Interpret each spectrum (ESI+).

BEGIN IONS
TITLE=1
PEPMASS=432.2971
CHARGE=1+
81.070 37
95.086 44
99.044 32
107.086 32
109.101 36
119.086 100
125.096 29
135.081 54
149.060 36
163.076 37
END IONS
Likely formula C22H38O7 ([M+NH4]+, ion C22H42NO7+). This scan alone may not settle the call. tR 3.8 min.
Fragment ions: 163.076: C10H11O2+; 149.060: C9H9O2+; 135.081: C9H11O+; 125.096: C8H13O+; 119.086: C9H11+; 109.101: C8H13+; 107.086: C8H11+; 99.044: C5H7O2+; 95.086: C7H11+; 81.070: C6H9+

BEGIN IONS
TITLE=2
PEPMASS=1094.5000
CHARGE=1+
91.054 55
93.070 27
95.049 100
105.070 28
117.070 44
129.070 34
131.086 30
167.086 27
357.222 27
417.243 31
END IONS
Fragments with one fitting formula: 131.086 C10H11+, 129.070 C10H9+, 117.070 C9H9+, 105.070 C8H9+, 93.070 C7H9+, 91.054 C7H7+. Commonly read as 91.054 (benzyl or tropylium), though other structures fit. tR 3.8 min.

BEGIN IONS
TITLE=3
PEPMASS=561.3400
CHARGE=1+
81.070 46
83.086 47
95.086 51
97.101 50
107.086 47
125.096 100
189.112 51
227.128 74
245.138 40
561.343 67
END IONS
Best ion formula, uncertain: C30H50NaO8+. This ion alone may not settle the call. tR 3.8 min.
Fragment ions: 561.343: C30H50NaO8+ (precursor); 245.138: C12H21O5+; 227.128: C12H19O4+; 189.112: C9H17O4+; 125.096: C8H13O+; 107.086: C8H11+; 97.101: C7H13+; 95.086: C7H11+; 83.086: C6H11+; 81.070: C6H9+

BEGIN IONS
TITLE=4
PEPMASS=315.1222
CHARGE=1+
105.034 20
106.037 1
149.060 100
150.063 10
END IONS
[M+H]+ of C18H18O5, probably Diethylene glycol dibenzoate, O=C(OCCOCCOC(=O)c1ccccc1)c1ccccc1. tR 3.8 min.
Fragment ions: 149.060: C9H9O2+ (*CCOC(=O)c1ccccc1); 105.034: C7H5O+ benzoyl
Ranked candidates for C18H18O5 [M+H]+: Diethylene glycol dibenzoate, O=C(OCCOCCOC(=O)c1ccccc1)c1ccccc1 0.84; something else 0.16

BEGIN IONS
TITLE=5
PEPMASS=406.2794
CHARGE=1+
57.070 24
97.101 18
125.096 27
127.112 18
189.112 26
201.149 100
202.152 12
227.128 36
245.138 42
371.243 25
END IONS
Best ion formula, uncertain: C20H40NO7+. tR 3.8 min.
Fragment ions: 371.243: C20H35O6+ (H2O + NH3 lost); 245.138: C12H21O5+ (C8H19NO2 lost); 201.149: C11H21O3+; 189.112: C9H17O4+; 127.112: C8H15O+; 125.096: C8H13O+; 97.101: C7H13+; 57.070: C4H9+

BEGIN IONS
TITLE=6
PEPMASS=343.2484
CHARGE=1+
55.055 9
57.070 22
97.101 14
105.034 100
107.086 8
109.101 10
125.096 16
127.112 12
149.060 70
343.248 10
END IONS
Likely formula C19H34O5 ([M+H]+, ion C19H35O5+). This scan alone may not settle the call. tR 3.8 min.
Fragment ions: 343.248: C19H35O5+ (precursor); 149.060: C9H9O2+ (C10H26O3 lost); 127.112: C8H15O+; 125.096: C8H13O+; 109.101: C8H13+; 107.086: C8H11+; 105.034: C7H5O+; 97.101: C7H13+; 57.070: C4H9+; 55.055: C4H7+

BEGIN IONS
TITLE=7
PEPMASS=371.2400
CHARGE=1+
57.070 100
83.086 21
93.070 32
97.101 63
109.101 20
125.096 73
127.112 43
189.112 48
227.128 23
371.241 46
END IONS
Best ion formula, uncertain: C20H35O6+. tR 3.8 min.
Fragment ions: 371.241: C20H35O6+ (precursor); 227.128: C12H19O4+ (C8H16O2 lost); 189.112: C9H17O4+ (C11H18O2 lost); 127.112: C8H15O+; 125.096: C8H13O+; 109.101: C8H13+; 97.101: C7H13+; 93.070: C7H9+; 83.086: C6H11+; 57.070: C4H9+

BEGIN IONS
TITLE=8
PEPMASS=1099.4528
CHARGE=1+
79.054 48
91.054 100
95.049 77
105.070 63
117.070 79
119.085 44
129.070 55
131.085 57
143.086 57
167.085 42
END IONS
Fragments with one fitting formula: 143.086 C11H11+, 131.085 C10H11+, 129.070 C10H9+, 119.085 C9H11+, 117.070 C9H9+, 105.070 C8H9+, 91.054 C7H7+, 79.054 C6H7+. Commonly read as 91.054 (benzyl or tropylium), though other structures fit. tR 3.9 min.

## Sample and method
Sample origin: Homo sapiens
Mass spectrometer: Q Exactive
Sample metadata: time: day 4; material: arm skin swab; extract: ethanol-water (9:1); method: C18 reverse phase, positive ESI, Q Exactive
